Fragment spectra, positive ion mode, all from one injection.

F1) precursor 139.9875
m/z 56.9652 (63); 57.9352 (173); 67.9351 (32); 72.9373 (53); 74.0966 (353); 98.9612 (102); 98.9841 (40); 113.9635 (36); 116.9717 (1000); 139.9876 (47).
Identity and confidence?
Reads as inorganic or metal-containing ion. (p = 0.80). tR 407 s.

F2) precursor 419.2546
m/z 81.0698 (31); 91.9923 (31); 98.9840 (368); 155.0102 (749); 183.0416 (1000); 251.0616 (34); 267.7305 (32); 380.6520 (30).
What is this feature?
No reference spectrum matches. Ranked ion formulas (unconfirmed): C21H40O6P+, score 0.61; C26H36NaO3+, score 0.14. Top candidate: [M+H]+ of C21H39O6P. Under C21H40O6P+: fragment formulas: 183.0416 C5H12O5P+, 155.0102 C3H8O5P+, 98.9840 H4O4P+. tR 401 s.

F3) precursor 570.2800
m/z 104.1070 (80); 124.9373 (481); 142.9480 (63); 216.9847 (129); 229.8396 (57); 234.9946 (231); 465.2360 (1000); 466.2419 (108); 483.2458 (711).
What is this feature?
Tentative composition C28H45NO9P+. A better scan would help confirm this. tR 402 s.

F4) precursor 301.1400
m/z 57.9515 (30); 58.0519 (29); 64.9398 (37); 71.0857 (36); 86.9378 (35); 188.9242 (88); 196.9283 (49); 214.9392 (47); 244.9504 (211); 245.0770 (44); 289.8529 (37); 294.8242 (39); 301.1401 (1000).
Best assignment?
Tentative composition C16H22NaO4+. A better scan would help confirm this. tR 404 s.

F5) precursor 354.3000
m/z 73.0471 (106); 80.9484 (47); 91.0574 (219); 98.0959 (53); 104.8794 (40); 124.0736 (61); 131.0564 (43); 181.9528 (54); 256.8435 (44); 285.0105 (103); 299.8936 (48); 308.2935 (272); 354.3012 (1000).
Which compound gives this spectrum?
The ion is C21H40NO3+. tR 405 s.

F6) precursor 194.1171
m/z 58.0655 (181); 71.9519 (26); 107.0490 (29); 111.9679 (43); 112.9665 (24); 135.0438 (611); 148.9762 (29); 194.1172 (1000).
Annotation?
Tentatively (4-carboxyphenyl)methyl-trimethylazanium, C[N+](C)(C)Cc1ccc(C(=O)O)cc1 (C11H16NO2, [M]+). (p = 0.58). tR 408 s.
Peak formulas, by exact mass: m/z 58.0655 C3H8N+; m/z 107.0490 C7H7O+ (loss of C4H9NO); m/z 135.0438 C8H7O2+ (loss of C3H9N); m/z 194.1172 C11H16NO2+ precursor
Chance of each structure for C11H16NO2 [M]+: (4-carboxyphenyl)methyl-trimethylazanium, C[N+](C)(C)Cc1ccc(C(=O)O)cc1, p=0.58; (3-carboxyphenyl)methyl-trimethylazanium, C[N+](C)(C)Cc1cccc(C(=O)O)c1, p=0.06; not listed, p=0.36

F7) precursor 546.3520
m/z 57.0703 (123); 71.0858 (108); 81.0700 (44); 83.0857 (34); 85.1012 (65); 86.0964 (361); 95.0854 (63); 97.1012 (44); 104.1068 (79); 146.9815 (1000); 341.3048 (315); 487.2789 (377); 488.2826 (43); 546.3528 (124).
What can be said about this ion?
Ion C26H54NNaO7P+, likely [M+Na]+ of C26H54NO7P; structure open. Likely class: Glycerophospholipids. (p = 1.00). tR 405 s.
Peak formulas, by exact mass: m/z 57.0703 C4H9+; m/z 71.0858 C5H11+; m/z 81.0700 C6H9+; m/z 85.1012 C6H13+; m/z 86.0964 C5H12N+; m/z 95.0854 C7H11+; m/z 97.1012 C7H13+; m/z 104.1068 C5H14NO+; m/z 146.9815 C2H5NaO4P+; m/z 341.3048 C21H41O3+; m/z 487.2789 C23H45NaO7P+ (loss of C3H9N); m/z 546.3528 C26H54NNaO7P+ precursor

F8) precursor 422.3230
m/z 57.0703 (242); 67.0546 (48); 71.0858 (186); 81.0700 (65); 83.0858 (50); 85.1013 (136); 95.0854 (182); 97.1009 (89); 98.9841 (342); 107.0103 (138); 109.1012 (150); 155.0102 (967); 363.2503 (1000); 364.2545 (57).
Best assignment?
Ion C23H45NNaO4+, likely [M+Na]+ of C23H45NO4; structure open. (p = 0.88). tR 403 s.
Peak formulas, by exact mass: m/z 57.0703 C4H9+; m/z 67.0546 C5H7+; m/z 71.0858 C5H11+; m/z 81.0700 C6H9+; m/z 83.0858 C6H11+; m/z 85.1013 C6H13+; m/z 95.0854 C7H11+; m/z 97.1009 C7H13+; m/z 107.0103 C4H4NaO2+; m/z 109.1012 C8H13+; m/z 363.2503 C20H36NaO4+ (loss of C3H9N)

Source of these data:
Sample origin: Mus musculus
Acquired on: Q Exactive
Preparation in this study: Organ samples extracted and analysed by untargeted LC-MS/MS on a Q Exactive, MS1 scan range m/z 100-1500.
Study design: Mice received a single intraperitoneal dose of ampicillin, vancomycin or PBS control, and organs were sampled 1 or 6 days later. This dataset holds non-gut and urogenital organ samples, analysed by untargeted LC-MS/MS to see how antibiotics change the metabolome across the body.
Material: lung
Sex: female
Data set: ABX 3D Mouse Plates 22-28
